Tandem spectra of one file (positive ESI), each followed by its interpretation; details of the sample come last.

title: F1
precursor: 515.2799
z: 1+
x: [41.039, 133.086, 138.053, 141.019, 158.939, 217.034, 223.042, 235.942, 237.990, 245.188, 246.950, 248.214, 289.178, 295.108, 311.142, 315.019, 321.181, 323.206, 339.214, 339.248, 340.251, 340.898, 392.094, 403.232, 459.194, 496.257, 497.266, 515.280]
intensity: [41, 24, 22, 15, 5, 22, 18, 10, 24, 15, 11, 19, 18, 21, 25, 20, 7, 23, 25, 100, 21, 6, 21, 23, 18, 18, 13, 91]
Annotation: Precursor loses C6H8O6 to 339.248. Low-mass fragments fit 133.086 C6H13O3+, 41.039 C3H5+. Possible markers: 133.086 (polyethylene glycol unit). No confident formula. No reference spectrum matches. Elutes at 11.9 min. Collision energy 20.

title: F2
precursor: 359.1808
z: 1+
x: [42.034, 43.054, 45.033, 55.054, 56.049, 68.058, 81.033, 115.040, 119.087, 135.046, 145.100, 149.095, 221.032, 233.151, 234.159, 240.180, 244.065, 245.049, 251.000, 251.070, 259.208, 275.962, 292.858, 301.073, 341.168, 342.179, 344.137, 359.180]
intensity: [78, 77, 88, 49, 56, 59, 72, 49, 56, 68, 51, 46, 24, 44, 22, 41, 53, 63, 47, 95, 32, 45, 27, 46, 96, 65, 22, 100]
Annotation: Low-mass fragments fit 56.049 C3H6N+, 55.054 C4H7+, 45.033 C2H5O+, 43.054 C3H7+, 42.034 C2H4N+. No confident formula. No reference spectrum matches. Elutes at 12.0 min. Collision energy 20.

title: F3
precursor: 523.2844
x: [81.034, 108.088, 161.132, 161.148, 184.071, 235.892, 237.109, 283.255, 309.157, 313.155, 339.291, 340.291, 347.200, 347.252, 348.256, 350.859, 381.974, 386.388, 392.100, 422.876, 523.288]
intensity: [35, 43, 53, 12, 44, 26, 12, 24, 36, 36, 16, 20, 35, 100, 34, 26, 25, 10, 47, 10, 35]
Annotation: Precursor loses C6H8O6 to 347.252. Low-mass fragments fit 161.132 C12H17+, 81.034 C5H5O+. No confident formula. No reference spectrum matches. Elutes at 11.9 min. Collision energy 20.

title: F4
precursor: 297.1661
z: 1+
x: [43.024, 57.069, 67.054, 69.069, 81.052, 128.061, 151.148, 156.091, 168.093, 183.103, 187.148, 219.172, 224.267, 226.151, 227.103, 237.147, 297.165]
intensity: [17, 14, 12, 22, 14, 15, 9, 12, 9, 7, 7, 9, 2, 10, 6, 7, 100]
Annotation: Low-mass fragments fit 151.148 C11H19+, 69.069 C5H9+, 67.054 C5H7+. No confident formula. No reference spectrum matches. Elutes at 12.0 min. Collision energy 20.

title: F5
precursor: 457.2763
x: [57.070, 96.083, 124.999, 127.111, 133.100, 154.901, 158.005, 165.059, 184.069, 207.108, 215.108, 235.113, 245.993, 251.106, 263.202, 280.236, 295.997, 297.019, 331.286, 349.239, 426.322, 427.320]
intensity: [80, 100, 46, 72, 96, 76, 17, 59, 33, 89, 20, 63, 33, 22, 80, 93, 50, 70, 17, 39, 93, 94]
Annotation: Low-mass fragments fit 133.100 C10H13+, 127.111 C8H15O+, 57.070 C4H9+. No confident formula. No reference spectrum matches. Elutes at 11.9 min. Collision energy 20.

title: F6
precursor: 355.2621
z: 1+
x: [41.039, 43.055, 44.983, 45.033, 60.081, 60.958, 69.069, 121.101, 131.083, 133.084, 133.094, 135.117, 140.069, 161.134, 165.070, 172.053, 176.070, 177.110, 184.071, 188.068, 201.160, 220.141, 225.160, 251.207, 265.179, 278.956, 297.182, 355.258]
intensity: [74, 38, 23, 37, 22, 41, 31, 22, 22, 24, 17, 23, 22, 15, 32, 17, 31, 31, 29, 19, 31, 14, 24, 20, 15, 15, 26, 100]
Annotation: Low-mass fragments fit 135.117 C10H15+, 121.101 C9H13+, 69.069 C5H9+, 43.055 C3H7+, 41.039 C3H5+. No confident formula. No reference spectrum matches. Elutes at 11.8 min. Collision energy 20.

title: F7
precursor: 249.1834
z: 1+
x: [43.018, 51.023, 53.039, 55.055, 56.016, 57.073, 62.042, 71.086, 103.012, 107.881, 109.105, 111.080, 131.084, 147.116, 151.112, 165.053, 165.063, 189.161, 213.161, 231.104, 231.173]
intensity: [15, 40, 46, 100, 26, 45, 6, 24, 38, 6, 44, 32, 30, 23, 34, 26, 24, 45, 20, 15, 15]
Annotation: Precursor loses H2O to 231.173. Best ion formula, uncertain: C16H25O2+. Elutes at 11.8 min. Collision energy 20.

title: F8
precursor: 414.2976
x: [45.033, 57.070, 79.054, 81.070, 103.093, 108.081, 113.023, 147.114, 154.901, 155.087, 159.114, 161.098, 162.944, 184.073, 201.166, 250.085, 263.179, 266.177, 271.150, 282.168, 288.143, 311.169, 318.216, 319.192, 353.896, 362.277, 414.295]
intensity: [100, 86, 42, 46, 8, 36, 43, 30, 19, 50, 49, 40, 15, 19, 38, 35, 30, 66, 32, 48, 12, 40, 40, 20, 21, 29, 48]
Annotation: Low-mass fragments fit 113.023 C5H5O3+, 79.054 C6H7+, 57.070 C4H9+, 45.033 C2H5O+. No confident formula. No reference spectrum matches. Elutes at 12.0 min. Collision energy 20.

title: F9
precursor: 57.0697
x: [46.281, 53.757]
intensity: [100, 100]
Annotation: Best ion formula, uncertain: C4H9+. May be an in-source fragment. Elutes at 12.0 min. Collision energy 20.

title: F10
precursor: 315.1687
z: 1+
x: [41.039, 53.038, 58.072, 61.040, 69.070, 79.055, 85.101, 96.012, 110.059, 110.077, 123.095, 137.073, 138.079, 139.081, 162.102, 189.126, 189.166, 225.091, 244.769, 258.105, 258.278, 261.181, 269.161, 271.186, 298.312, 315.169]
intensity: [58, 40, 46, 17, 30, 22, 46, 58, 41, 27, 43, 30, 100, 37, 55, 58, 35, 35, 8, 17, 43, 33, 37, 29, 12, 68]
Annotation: Best ion formula, uncertain: C18H23N2O3+. The spectrum may be mixed. Elutes at 12.0 min. Collision energy 20.

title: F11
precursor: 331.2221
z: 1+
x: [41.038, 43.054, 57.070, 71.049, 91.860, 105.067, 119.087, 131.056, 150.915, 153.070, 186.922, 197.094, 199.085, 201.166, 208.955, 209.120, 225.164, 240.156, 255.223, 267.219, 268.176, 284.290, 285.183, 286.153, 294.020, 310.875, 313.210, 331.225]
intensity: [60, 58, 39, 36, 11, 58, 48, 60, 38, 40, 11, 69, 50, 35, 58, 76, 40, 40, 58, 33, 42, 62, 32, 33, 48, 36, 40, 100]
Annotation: Low-mass fragments fit 71.049 C4H7O+, 57.070 C4H9+, 43.054 C3H7+, 41.038 C3H5+. No confident formula. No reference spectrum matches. Elutes at 11.7 min. Collision energy 20.

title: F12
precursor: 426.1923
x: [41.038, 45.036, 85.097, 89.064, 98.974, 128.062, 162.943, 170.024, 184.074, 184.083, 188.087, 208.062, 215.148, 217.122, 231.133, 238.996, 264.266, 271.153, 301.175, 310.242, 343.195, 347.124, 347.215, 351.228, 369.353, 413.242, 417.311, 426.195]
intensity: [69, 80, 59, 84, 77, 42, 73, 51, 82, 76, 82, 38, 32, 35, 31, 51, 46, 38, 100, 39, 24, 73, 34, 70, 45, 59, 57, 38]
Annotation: Low-mass fragments fit 41.038 C3H5+. No confident formula. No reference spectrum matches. Elutes at 11.9 min. Collision energy 20.

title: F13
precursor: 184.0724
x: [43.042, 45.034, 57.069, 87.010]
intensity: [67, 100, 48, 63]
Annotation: Best ion formula, uncertain: C5H15NO4P+. May be an in-source fragment. Elutes at 11.7 min. Collision energy 20.

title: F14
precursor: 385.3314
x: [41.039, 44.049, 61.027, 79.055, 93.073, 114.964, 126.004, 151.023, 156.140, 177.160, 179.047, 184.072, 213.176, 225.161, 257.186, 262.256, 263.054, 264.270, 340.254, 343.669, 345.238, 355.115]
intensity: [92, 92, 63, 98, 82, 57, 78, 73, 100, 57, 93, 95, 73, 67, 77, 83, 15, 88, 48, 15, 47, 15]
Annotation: Low-mass fragments fit 44.049 C2H6N+, 41.039 C3H5+. No confident formula. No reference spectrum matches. The spectrum may be mixed. Elutes at 11.9 min. Collision energy 20.

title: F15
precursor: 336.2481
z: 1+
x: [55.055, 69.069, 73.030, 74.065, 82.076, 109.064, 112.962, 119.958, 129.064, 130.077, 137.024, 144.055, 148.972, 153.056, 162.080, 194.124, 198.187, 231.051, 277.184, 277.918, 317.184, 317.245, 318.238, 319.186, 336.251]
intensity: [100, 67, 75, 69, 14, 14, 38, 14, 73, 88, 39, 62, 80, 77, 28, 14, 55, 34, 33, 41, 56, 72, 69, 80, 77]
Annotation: Precursor loses H2O to 318.238. Low-mass fragments fit 109.064 C7H9O+. No confident formula. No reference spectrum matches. Elutes at 11.9 min. Collision energy 20.

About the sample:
Organism: Homo sapiens
Acquired on: Bruker TIMS tof MS
Material: urine
Extract: FASP residue (concentrate)
This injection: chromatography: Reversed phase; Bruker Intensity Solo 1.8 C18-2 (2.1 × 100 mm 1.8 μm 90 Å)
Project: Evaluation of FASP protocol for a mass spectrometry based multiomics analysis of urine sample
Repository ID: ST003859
